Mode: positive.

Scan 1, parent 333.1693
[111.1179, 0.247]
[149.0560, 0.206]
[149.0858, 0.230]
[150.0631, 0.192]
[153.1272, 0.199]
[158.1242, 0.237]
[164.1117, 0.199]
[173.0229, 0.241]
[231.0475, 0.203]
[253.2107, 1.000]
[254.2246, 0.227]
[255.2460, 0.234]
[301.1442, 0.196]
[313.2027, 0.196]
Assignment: Precursor loses CH4O to 301.1442. Eluted at 350 s.

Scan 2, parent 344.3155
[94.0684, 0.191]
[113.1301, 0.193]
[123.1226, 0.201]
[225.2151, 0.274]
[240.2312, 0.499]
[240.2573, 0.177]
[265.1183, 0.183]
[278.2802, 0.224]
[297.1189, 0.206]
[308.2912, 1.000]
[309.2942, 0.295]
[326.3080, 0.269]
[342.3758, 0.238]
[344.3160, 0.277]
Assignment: Ion formula C20H42NO3+; adduct and structure open. Much of the strong signal is not assigned to this ion. Eluted at 333 s.

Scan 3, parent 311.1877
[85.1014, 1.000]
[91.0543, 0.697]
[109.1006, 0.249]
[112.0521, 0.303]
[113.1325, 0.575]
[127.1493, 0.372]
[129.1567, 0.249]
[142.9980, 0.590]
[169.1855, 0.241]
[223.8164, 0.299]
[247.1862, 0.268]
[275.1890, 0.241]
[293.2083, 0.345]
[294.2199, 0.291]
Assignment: Tentatively C12-ae1s (tentative), CCCCCCCCCCCCOCCOS(=O)(=O)O or a related isomer (C14H30O5S, [M+H]+). Eluted at 347 s.

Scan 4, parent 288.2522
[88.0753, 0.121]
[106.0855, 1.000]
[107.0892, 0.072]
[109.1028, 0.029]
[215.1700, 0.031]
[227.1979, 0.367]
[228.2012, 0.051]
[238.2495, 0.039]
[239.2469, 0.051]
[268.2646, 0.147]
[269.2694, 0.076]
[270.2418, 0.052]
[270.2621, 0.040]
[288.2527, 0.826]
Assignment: Tentatively Lauryl diethanolamide, CCCCCCCCCCCC(=O)N(CCO)CCO or a related isomer (C16H33NO3, [M+H]+). A better scan would help confirm this. Confidence 0.53. Eluted at 323 s.
Assigned peaks: m/z 288.2527 C16H34NO3+ (precursor); m/z 270.2418 C16H32NO2+ loss of H2O; m/z 106.0855 C4H12NO2+ loss of C12H22O; m/z 88.0753 C4H10NO+
Ranked candidates for C16H33NO3 [M+H]+: 53% Lauryl diethanolamide, CCCCCCCCCCCC(=O)N(CCO)CCO; 47% none of these

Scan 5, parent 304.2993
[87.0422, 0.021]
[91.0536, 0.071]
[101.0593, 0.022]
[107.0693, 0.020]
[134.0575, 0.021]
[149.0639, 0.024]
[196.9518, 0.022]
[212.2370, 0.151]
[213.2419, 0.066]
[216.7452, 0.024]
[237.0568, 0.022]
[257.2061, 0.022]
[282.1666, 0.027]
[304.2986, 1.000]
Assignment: Ion formula C21H38N+; adduct and structure open. Eluted at 352 s.

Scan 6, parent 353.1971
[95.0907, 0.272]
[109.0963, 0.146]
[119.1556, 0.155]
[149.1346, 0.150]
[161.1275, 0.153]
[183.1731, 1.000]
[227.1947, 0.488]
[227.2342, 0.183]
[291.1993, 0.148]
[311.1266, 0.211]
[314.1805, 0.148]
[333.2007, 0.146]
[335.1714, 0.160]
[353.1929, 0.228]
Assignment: No confident match or formula. Eluted at 330 s.

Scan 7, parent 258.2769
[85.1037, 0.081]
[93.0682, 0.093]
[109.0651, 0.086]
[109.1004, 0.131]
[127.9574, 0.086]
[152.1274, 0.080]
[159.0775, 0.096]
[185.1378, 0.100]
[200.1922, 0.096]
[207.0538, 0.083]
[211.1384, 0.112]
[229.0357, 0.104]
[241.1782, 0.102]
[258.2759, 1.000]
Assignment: Unassigned. Eluted at 330 s.

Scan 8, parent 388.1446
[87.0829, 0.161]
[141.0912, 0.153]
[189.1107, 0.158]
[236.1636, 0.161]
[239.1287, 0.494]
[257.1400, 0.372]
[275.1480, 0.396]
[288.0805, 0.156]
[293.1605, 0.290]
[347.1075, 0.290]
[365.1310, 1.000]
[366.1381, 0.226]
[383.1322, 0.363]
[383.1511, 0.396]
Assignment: Small ions: 141.0912 C8H13O2+. Eluted at 313 s.

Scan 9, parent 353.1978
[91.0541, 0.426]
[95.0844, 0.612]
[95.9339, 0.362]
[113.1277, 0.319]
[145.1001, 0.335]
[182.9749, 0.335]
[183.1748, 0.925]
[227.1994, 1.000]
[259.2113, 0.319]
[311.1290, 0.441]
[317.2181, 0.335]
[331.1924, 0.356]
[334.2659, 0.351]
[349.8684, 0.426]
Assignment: Small ions: 145.1001 C11H13+, 91.0541 C7H7+. Possible markers: 91.0541 (benzyl or tropylium). Eluted at 329 s.

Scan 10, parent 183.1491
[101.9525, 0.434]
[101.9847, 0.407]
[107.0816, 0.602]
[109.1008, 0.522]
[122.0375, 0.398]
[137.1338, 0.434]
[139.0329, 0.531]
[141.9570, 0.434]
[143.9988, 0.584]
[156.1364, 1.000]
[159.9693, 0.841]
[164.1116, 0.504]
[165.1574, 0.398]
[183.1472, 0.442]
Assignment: Tentative composition C10H19N2O+. The call may need more than this one scan. Much of the strong signal is not assigned to this ion. Eluted at 301 s.

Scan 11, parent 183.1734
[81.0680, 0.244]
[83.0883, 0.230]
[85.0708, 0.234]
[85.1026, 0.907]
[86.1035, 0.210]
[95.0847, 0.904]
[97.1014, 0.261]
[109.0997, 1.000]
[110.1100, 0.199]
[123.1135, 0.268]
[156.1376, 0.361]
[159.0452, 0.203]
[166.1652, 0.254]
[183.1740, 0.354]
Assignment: Ion C12H23O+, likely [M+H]+ of C12H22O; structure open. Much of the strong signal is not assigned to this ion. Eluted at 308 s.

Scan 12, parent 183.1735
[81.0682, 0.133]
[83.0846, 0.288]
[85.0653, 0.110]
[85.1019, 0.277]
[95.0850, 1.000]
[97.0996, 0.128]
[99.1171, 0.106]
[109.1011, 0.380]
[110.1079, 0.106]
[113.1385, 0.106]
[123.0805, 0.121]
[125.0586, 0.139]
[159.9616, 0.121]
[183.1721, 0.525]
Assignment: Small ions: 109.1011 C8H13+, 99.1171 C7H15+, 95.0850 C7H11+, 85.1019 C6H13+, 85.0653 C5H9O+, 83.0846 C6H11+. Eluted at 309 s.

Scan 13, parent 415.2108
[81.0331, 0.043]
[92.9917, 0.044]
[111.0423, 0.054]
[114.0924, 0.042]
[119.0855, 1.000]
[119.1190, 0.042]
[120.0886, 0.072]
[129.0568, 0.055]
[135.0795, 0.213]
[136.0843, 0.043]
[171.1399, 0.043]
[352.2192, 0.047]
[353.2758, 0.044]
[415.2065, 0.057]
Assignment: Ion C24H31O6+, likely [M+H]+ of C24H30O6; structure open. Confidence 0.80. Eluted at 323 s.
Assigned peaks: m/z 415.2065 C24H31O6+ (precursor); m/z 135.0795 C9H11O+; m/z 119.0855 C9H11+; m/z 81.0331 C5H5O+
Ranked candidates for C24H30O6 [M+H]+: 18% Austinoneol, C=C1C2(C)CC3=C(C)C4(C=CC(=O)OC4(C)C)CCC3(C)C1(C(=O)OC)C(=O)C2O; 3% Dimethyldibenzylidene sorbitol, Cc1ccc(C2OC3COC(c4ccc(C)c(C)c4)OC3C(C(O)CO)O2)cc1C; 79% none of these

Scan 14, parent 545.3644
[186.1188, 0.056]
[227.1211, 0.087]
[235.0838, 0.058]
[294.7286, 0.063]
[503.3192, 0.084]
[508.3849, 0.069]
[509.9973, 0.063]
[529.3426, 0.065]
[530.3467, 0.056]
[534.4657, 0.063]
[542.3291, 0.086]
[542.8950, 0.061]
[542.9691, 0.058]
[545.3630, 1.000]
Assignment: Tentative composition C27H54NaO9+. Another ion of the same compound would help confirm this. Eluted at 351 s.

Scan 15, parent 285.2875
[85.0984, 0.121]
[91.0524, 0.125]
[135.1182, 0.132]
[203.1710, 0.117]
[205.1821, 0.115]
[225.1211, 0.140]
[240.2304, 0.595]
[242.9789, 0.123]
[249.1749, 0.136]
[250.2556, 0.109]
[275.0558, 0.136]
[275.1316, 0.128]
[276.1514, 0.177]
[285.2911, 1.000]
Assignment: Tentative composition C17H37N2O+. A better scan would help confirm this. Much of the strong signal is not assigned to this ion. Eluted at 302 s.

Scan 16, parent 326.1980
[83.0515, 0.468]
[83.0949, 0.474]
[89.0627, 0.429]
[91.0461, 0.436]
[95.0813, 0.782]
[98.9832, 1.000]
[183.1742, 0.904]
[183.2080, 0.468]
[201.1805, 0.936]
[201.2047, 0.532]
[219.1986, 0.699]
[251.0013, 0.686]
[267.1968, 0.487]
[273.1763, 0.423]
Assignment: Tentative composition C14H32NO5S+. Another ion of the same compound would help confirm this. Much of the strong signal is not assigned to this ion. Eluted at 309 s.

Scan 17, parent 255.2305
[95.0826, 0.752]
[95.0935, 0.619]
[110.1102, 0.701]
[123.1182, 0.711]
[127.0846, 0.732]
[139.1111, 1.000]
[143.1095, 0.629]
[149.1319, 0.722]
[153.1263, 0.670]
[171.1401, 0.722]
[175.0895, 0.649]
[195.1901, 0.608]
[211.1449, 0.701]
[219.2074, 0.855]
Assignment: Unassigned. Eluted at 351 s.

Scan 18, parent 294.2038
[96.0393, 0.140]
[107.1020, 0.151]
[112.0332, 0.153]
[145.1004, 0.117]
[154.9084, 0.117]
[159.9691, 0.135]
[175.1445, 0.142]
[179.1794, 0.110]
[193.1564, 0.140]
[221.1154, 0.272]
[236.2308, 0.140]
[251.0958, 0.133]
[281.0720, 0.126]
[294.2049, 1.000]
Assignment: Ion formula C15H29NNaO3+; adduct and structure open. Another ion of the same compound would help confirm this. Eluted at 353 s.

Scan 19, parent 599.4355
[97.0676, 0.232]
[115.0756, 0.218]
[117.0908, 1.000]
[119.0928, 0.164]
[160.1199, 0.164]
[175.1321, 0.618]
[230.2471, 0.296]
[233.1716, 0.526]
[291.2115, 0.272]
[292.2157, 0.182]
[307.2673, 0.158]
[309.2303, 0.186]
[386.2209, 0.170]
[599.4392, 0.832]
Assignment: Tentative composition C30H63O11+. A better scan would help confirm this. Much of the strong signal is not assigned to this ion. Eluted at 315 s.

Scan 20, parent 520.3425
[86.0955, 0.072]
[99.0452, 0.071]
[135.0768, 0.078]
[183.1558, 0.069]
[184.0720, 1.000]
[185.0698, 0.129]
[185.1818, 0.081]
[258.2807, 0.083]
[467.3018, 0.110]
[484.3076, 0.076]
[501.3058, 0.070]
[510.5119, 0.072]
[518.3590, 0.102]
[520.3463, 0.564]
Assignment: Small ions: 86.0955 C5H12N+. Eluted at 344 s.

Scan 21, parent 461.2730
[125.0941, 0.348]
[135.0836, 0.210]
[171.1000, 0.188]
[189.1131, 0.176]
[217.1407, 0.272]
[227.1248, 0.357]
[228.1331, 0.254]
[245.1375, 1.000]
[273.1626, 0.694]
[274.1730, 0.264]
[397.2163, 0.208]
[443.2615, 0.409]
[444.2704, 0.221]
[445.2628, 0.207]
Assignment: Tentative composition C23H41O9+. A better scan would help confirm this. Much of the strong signal is not assigned to this ion. Eluted at 319 s.

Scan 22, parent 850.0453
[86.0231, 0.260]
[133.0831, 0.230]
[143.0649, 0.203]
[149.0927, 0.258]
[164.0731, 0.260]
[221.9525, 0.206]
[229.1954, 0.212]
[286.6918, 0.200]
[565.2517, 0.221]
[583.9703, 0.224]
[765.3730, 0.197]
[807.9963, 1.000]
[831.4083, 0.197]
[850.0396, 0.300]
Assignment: Precursor loses C3H6 to 807.9963. Small ions: 86.0231 C3H4NO2+. Eluted at 320 s.

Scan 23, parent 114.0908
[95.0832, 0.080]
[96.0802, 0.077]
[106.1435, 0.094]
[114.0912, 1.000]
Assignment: Ion C6H12NO+, likely [M+H]+ of C6H11NO; structure open. Eluted at 321 s.

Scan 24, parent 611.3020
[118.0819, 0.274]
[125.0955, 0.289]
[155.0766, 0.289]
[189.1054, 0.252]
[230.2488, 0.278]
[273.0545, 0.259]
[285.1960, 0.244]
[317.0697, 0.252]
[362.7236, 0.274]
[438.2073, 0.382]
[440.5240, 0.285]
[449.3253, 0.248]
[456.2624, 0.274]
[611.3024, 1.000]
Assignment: Tentative composition C29H48NaO12+. Another ion of the same compound would help confirm this. Eluted at 315 s.

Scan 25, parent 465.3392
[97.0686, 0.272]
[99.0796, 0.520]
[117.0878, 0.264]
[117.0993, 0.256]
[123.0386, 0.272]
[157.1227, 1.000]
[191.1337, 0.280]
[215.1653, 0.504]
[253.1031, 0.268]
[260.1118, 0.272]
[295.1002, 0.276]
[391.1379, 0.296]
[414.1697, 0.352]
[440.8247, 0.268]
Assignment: Tentative composition C24H49O8+. Much of the strong signal is not assigned to this ion. Eluted at 332 s.

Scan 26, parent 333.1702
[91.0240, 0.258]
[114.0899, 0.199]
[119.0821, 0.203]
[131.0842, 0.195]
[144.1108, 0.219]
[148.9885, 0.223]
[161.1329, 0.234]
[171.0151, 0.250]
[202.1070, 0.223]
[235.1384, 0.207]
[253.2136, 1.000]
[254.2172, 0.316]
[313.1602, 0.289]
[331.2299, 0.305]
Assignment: Precursor loses SO3 to 253.2136. Small ions: 161.1329 C12H17+. Eluted at 349 s.

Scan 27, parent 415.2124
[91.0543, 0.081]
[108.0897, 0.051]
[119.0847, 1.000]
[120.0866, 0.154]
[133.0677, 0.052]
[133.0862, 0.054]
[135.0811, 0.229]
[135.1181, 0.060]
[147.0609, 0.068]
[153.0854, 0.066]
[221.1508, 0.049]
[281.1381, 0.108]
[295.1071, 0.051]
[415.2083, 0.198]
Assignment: Tentative composition C24H31O6+. Confidence 0.60. Eluted at 320 s.
Assigned peaks: m/z 415.2083 C24H31O6+ (precursor); m/z 281.1381 C15H21O5+ loss of C9H10O; m/z 135.0811 C9H11O+; m/z 119.0847 C9H11+; m/z 91.0543 C7H7+

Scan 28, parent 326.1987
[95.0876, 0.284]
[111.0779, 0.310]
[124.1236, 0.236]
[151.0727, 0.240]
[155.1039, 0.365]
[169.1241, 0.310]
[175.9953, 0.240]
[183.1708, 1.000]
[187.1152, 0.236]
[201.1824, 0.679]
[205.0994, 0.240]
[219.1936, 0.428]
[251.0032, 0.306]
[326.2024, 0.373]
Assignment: Tentative composition C14H32NO5S+. Another ion of the same compound would help confirm this. Much of the strong signal is not assigned to this ion. Eluted at 311 s.

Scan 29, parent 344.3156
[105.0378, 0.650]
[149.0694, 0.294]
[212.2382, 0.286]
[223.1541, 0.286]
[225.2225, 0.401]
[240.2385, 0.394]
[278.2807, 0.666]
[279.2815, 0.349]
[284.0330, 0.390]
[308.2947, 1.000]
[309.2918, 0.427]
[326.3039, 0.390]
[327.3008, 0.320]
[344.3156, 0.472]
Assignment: Ion formula C20H42NO3+; adduct and structure open. Much of the strong signal is not assigned to this ion. Eluted at 335 s.

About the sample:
Sample origin: Homo sapiens
MS platform: maXis
This injection: clinical group: healthy; material: skin swab, thumb; extract: ethanol-water (1:1); method: C18 reverse phase, ESI positive, maXis Impact HD
Study: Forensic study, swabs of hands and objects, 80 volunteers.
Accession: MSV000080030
